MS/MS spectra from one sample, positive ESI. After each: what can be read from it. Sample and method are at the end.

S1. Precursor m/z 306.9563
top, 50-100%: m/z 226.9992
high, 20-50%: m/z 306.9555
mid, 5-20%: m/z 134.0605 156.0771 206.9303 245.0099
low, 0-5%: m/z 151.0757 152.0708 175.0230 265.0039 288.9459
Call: Mass differences fit SO3 to 226.9992. Collision energy 25.

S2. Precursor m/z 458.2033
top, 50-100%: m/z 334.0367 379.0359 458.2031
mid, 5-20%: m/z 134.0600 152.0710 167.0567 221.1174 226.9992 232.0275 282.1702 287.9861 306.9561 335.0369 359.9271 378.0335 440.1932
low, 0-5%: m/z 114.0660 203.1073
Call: Mass differences fit C6H8O6 to 282.1702. By mass alone: 167.0567 C6H7N4O2+, 152.0710 C8H10NO2+, 134.0600 C8H8NO+, 114.0660 C4H8N3O+. Collision energy 25.

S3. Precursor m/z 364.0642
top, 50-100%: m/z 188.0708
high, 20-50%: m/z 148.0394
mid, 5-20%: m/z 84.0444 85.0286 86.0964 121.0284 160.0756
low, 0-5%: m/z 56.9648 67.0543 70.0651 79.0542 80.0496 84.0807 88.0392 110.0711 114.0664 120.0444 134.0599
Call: Formula candidates: C20H14NO4S+ (score 0.64, explains 89%); C14H15NNaO9+ (score 0.35, explains 83%). If right, neutral C20H13NO4S, [M+H]+. Under C20H14NO4S+: assigned ions: 148.0394 C8H6NO2+, 134.0599 C8H8NO+, 121.0284 C7H5O2+, 120.0444 C7H6NO+, 85.0286 C4H5O2+, 84.0444 C4H6NO+, 79.0542 C6H7+. Collision energy 60.

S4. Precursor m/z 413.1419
top, 50-100%: m/z 190.0724 [C8H8N5O+]
high, 20-50%: m/z 152.0567 [C5H6N5O+] 218.0673 [C9H8N5O2+] 236.0780 [C9H10N5O3+]
mid, 5-20%: m/z 84.0444 [C4H6NO+] 130.0499 [C5H8NO3+] 134.0601 [C8H8NO+] 153.0408 [C5H5N4O2+] 237.1238 [C12H17N2O3+] 264.0728
low, 0-5%: m/z 56.9647 70.0650 [C4H8N+] 84.0809 166.0608 203.0340 208.0281 246.0623 330.7715
Call: Likely formula C15H20N6O8 ([M+H]+, ion C15H21N6O8+). Class: Purine nucleosides. Collision energy 60.

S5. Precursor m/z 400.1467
top, 50-100%: m/z 136.0620 [C5H6N5+]
high, 20-50%: m/z 70.0653 [C4H8N+]
mid, 5-20%: m/z 56.9649 84.0445 [C4H6NO+] 84.0808 [C5H10N+] 86.0601 [C4H8NO+] 114.0665 [C4H8N3O+] 116.9660 119.0351 [C5H3N4+] 121.0283 [C7H5O2+] 134.0600 [C8H8NO+] 137.0457 [C5H5N4O+] 182.9967 201.0072
low, 0-5%: m/z 55.0542 [C4H7+] 85.0283 [C4H5O2+] 88.0214 146.0598 [C9H8NO+]
Call: Best ion formula, uncertain: C15H22N5O8+. Class: Purine nucleosides. Collision energy 80.
Structure candidates for C15H21N5O8 [M+H]+, most likely first: OCC1OC(Nc2ncnc3c2ncn3C2OC(CO)C(O)C2O)C(O)C1O (0.20); Nc1ncnc2c1ncn2C1OC(CO)C(O)C1OC1OC(CO)C(O)C1O (0.08); Ribosyladenosine, Nc1ncnc2c1ncn2C1(C2OC(CO)C(O)C2O)OC(CO)C(O)C1O (0.07); Nc1ncnc2c1ncn2C1OC(COC2OC(CO)C(O)C2O)C(O)C1O (0.05); Nc1ncnc2c1ncn2C1OC(CO)C(OC2OC(CO)C(O)C2O)C1O (0.04); not listed (0.56)

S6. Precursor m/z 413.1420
top, 50-100%: m/z 190.0724 [C8H8N5O+]
high, 20-50%: m/z 153.0407 [C5H5N4O2+]
mid, 5-20%: m/z 56.0494 [C3H6N+] 56.9647 84.0444 [C4H6NO+] 135.0298 152.0567 [C5H6N5O+] 166.0613 [C7H8N3O2+]
low, 0-5%: m/z 107.0491 110.0350 130.0498 133.0992 134.0600 [C8H8NO+] 148.1123 154.0244 [C5H4N3O3+] 176.0945 218.0664 404.8239
Call: Likely formula C15H20N6O8 ([M+H]+, ion C15H21N6O8+). Class: Purine nucleosides. This scan alone may not settle the call. Collision energy 80.

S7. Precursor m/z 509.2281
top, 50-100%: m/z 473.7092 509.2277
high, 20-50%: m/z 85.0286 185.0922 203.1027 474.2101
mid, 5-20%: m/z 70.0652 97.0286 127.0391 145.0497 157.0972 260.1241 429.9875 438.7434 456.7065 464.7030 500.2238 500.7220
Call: By mass alone: 157.0972 C7H13N2O2+, 145.0497 C6H9O4+, 127.0391 C6H7O3+, 97.0286 C5H5O2+, 85.0286 C4H5O2+, 70.0652 C4H8N+. Collision energy 20.

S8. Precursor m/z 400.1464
top, 50-100%: m/z 136.0618 [C5H6N5+]
low, 0-5%: m/z 85.0284 86.0600 224.0907 224.1278 242.0999
Call: [M+H]+ of C15H21N5O8; a weak lead is Nc1ncnc2c1ncn2C1OC(COC2OC(CO)C(O)C2O)C(O)C1O or something close to it. Class: Purine nucleosides. Collision energy 40.
Structure candidates for C15H21N5O8 [M+H]+, most likely first: Nc1ncnc2c1ncn2C1OC(COC2OC(CO)C(O)C2O)C(O)C1O (0.34); Nc1ncnc2c1ncn2C1OC(CO)C(OC2OC(CO)C(O)C2O)C1O (0.18); Nc1ncnc2c1ncn2C1OC(CO)C(O)C1OC1OC(CO)C(O)C1O (0.11); Nc1ncnc2c1ncn2C1OC(COC2OCC(O)C(O)C2O)C(O)C1O (0.04); OCC1OC(Nc2ncnc3c2ncn3C2OC(CO)C(O)C2O)C(O)C1O (0.04); not listed (0.29)

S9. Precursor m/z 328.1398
top, 50-100%: m/z 110.0968 [C7H12N+] 120.0812 [C8H10N+] 132.0811 [C9H10N+] 264.1237 [C14H18NO4+]
high, 20-50%: m/z 70.0654 [C4H8N+] 91.0546 [C7H7+] 246.1129 [C14H16NO3+]
mid, 5-20%: m/z 69.0337 [C4H5O+] 97.0287 [C5H5O2+] 134.0967 [C9H12N+] 143.0583 144.0811 [C10H10N+] 152.0709 [C8H10NO2+] 166.0866 [C9H12NO2+] 182.0129 200.0232 239.1759 292.1183 [C15H18NO5+]
Call: Likely formula C15H21NO7 ([M+H]+, ion C15H22NO7+). Collision energy 40.

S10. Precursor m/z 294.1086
top, 50-100%: m/z 114.0663 [C4H8N3O+]
Call: Best ion formula, uncertain: C13H16N3O5+. Collision energy 50.

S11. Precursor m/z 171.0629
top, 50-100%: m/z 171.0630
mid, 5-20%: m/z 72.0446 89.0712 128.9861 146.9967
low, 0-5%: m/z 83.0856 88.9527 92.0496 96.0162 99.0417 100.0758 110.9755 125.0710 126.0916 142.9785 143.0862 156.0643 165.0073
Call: Best ion formula, uncertain: C6H12NaO4+. This spectrum alone may not be enough to confirm it. Collision energy 20.

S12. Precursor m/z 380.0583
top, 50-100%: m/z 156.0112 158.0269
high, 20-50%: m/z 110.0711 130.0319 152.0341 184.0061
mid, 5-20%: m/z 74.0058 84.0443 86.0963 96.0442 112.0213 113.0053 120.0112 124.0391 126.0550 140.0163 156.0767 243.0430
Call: Formula candidates: C12H18N3O7S2+ (score 0.77, explains 96%); C15H15ClN5O3S+ (score 0.12, explains 100%). If right, neutral C12H17N3O7S2, [M+H]+. Under C12H18N3O7S2+: fragment formulas: 243.0430 C9H11N2O4S+, 184.0061 C7H6NO3S+, 158.0269 C6H8NO2S+, 156.0767 C6H10N3O2+, 156.0112 C6H6NO2S+, 152.0341 C7H6NO3+, 140.0163 C6H6NOS+, 130.0319 C5H8NOS+, 126.0550 C6H8NO2+, 124.0391 C6H6NO2+, 120.0112 C3H6NO2S+, 113.0053 C5H5OS+, 112.0213 C5H6NS+, 110.0711 C5H8N3+, 96.0442 C5H6NO+, 86.0963 C5H12N+, 84.0443 C4H6NO+, 74.0058 C2H4NS+. Collision energy 50.

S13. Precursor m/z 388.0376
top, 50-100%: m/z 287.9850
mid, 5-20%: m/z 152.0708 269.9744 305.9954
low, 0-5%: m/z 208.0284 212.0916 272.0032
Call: Formula candidates: C11H18NO10S2+ (score 0.15, explains 86%). By mass alone: 152.0708 C8H10NO2+. Collision energy 30.

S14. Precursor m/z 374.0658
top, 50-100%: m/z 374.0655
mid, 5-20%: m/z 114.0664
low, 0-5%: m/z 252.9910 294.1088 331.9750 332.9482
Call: Formula candidates: C13H16N3O8S+ (score 0.41, explains 63%). Mass differences fit SO3 to 294.1088. By mass alone: 114.0664 C4H8N3O+. Collision energy 10.

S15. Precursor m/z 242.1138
top, 50-100%: m/z 242.1138 [C10H16N3O4+ (precursor)]
mid, 5-20%: m/z 114.0664 [C4H8N3O+]
low, 0-5%: m/z 196.0972 224.1033 [C10H14N3O3+]
Call: Likely formula C10H15N3O4 ([M+H]+, ion C10H16N3O4+). Collision energy 10.

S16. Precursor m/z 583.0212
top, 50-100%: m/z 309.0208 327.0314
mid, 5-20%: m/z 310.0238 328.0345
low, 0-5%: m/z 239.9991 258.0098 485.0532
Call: Formula candidates: C14H21N2O19P2+ (score 0.19, explains 100%). Collision energy 30.

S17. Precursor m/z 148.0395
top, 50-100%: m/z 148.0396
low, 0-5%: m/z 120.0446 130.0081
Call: Likely formula C8H5NO2 ([M+H]+, ion C8H6NO2+). Collision energy 10.

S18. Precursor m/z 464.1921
top, 50-100%: m/z 288.1597 [C17H22NO3+]
mid, 5-20%: m/z 464.1919 [C23H30NO9+ (precursor)]
low, 0-5%: m/z 287.9850
Call: Best ion formula, uncertain: C23H30NO9+. Collision energy 40.

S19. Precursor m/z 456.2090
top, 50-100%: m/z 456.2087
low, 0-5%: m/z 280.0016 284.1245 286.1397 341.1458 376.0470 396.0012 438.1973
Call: The ion is C19H30N5O8+. This scan alone may not settle the call. Collision energy 10.

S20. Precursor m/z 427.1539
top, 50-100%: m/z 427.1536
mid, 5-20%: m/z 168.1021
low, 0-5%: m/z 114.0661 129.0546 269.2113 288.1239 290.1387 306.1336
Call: By mass alone: 168.1021 C9H14NO2+, 129.0546 C6H9O3+, 114.0661 C4H8N3O+. Collision energy 10.

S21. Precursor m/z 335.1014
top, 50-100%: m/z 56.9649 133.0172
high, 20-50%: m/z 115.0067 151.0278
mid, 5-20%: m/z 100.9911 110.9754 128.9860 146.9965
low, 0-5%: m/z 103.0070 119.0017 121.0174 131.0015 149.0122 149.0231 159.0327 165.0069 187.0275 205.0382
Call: Likely calcium adduct ion: CaC12H23O8+. Collision energy 60.

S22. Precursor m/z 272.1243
top, 50-100%: m/z 99.0919 [C5H11N2+]
high, 20-50%: m/z 72.0810 [C4H10N+] 82.0653 [C5H8N+] 85.0398 [C3H5N2O+] 127.0867 [C6H11N2O+]
mid, 5-20%: m/z 55.0544 [C4H7+] 56.9649 70.0653 [C4H8N+]
low, 0-5%: m/z 68.0494 70.0288 80.0494 84.0808 84.9597 90.9476 91.0542 95.0491 110.0601 113.0345 [C4H5N2O2+]
Call: Best ion formula, uncertain: C11H18N3O5+. Collision energy 60.

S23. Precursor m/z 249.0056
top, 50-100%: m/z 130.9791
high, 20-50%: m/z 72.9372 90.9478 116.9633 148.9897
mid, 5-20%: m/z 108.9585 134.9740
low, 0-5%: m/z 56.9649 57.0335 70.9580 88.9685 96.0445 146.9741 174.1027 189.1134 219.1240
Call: Reads as inorganic or metal-containing ion. Collision energy 50.

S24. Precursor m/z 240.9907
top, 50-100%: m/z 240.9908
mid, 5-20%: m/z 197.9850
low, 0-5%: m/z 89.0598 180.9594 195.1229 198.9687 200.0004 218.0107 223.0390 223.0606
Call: Reads as inorganic or metal-containing ion. This scan alone may not settle the call. Collision energy 10.

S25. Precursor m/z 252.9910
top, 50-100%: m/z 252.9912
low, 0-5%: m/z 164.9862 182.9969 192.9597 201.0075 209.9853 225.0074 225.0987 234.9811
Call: Reads as inorganic or metal-containing ion. This scan alone may not settle the call. Collision energy 10.

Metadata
Study organism: Homo sapiens
Project: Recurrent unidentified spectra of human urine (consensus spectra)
